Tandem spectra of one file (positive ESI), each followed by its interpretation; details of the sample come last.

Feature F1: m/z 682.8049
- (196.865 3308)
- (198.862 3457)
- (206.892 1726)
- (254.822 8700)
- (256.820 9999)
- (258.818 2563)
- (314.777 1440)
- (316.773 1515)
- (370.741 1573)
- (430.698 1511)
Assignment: Reads as inorganic or metal-containing ion. (p = 0.65). It comes off at 0.2 min.

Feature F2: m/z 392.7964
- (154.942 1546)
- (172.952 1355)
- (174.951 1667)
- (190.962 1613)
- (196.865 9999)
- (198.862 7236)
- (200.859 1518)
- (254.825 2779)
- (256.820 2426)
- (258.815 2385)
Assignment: Reads as inorganic or metal-containing ion. (p = 0.80). It comes off at 0.2 min.

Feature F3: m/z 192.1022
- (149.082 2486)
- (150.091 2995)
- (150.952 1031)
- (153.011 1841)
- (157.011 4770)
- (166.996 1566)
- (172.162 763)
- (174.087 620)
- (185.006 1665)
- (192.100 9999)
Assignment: Best ion formula, uncertain: C11H14NO2+. This spectrum alone may not be enough to confirm it. It comes off at 0.3 min.

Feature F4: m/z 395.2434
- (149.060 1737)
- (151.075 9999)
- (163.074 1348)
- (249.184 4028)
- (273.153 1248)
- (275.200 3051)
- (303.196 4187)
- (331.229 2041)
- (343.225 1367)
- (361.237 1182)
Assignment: C22H35O6+; most likely C22H34O6 as [M+H]+. No structure assigned. (p = 0.75). It comes off at 1.0 min.
Fragment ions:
- 275.200 C18H27O2+
- 249.184 C16H25O2+
- 163.074 C10H11O2+
- 151.075 C9H11O2+
- 149.060 C9H9O2+
Structure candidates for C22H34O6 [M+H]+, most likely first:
- CCCCCCCOc1ccc(C(C)C(C)(C(=O)OC)C(=O)OC)cc1OC (8%)
- Cytosporic acid, CCCCC(C)C1=C(O)C(=O)C2CC(C)CC(C(=O)O)C2C1(C)C(=O)CCO (8%)
- CCCCCC(CC(CCc1ccc(OC)c(OC)c1)OC(C)=O)OC(C)=O (5%)
- other (79%)

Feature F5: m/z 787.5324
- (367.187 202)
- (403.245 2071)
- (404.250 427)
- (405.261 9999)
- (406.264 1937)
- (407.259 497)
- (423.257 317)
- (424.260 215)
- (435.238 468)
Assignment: Best ion formula, uncertain: C44H76NaO10+. (p = 0.53). It comes off at 1.3 min.
Fragment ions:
- 435.238 C24H35O7+
- 405.261 C22H38NaO5+
- 403.245 C22H36NaO5+

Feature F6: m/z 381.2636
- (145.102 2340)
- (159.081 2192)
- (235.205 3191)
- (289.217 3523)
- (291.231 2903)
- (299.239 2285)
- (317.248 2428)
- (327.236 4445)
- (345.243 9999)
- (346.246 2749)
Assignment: C22H37O5+; most likely C22H36O5 as [M+H]+. No structure assigned. (p = 0.72). It comes off at 1.4 min.
Fragment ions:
- 345.243 C22H33O3+ (2 H2O lost)
- 291.231 C19H31O2+ (C3H6O3 lost)
- 289.217 C19H29O2+ (C3H8O3 lost)
- 235.205 C16H27O+
- 159.081 C11H11O+
Structure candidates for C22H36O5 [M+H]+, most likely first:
- Limaprost, CCCCC(C)CC(O)C=CC1C(O)CC(=O)C1CCCCC=CC(=O)O (10%)
- other (90%)

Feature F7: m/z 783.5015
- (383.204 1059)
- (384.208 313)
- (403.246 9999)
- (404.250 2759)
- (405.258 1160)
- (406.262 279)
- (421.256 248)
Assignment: Best ion formula, uncertain: C44H72NaO10+. Class: Prenol lipids. (p = 0.85). It comes off at 1.5 min.
Fragment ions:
- 405.258 C31H33+
- 403.246 C22H36NaO5+
- 383.204 C18H32NaO7+

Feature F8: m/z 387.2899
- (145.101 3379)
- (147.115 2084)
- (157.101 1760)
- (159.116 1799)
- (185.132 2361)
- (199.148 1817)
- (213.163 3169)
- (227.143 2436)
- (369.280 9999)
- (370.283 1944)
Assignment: The ion is C25H39O3+. Class: Steroids and steroid derivatives. (p = 1.00). It comes off at 1.9 min.
Fragment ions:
- 227.143 C16H19O+
- 213.163 C16H21+
- 199.148 C15H19+
- 185.132 C14H17+
- 157.101 C12H13+

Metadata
Instrument: maXis
Study design: Synthetic mixtures of acyl esters were made by esterification with fatty acids of different chain lengths and analysed by LC-MS/MS to create reference MS/MS spectra. These spectra support reverse metabolomics searches of public data. No biological comparison is designed.
Method: LC-MS/MS, maXis Q-ToF, positive mode
Material: synthetic acyl ester mixture with fatty acid C22:3
Run type: standard
Dataset: Synthetic mixtures of acyl esters
Keywords: acyl esters, lipid
